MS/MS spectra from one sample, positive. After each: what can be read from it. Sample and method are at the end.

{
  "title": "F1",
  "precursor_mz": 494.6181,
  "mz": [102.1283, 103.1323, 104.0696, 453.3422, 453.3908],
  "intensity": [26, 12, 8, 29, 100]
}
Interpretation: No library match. No formula scored well. Fragments with one fitting formula: 104.0696 C4H10NO2+, 102.1283 C6H16N+. tR 324 s.

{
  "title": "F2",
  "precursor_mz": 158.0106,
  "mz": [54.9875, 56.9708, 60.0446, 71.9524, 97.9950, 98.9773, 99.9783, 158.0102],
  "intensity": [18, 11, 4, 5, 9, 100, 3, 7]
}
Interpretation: Likely inorganic or metal-containing ion. Confidence 0.80. tR 314 s.

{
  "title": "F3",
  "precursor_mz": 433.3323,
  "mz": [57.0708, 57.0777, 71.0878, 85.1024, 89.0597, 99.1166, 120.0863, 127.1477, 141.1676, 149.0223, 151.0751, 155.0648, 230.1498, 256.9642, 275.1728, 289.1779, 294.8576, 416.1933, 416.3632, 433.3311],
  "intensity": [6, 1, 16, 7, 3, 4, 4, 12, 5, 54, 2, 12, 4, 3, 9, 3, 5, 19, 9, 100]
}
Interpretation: Likely formula C27H44O4 ([M+H]+, ion C27H45O4+). tR 313 s.

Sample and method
Source: Homo sapiens
Sample metadata: material: plasma; clinical group: control
Project: Metabolomics Workbench ST000669 - GNPS - Characterization of Retinal Exudates in Coats Disease - lipid profile
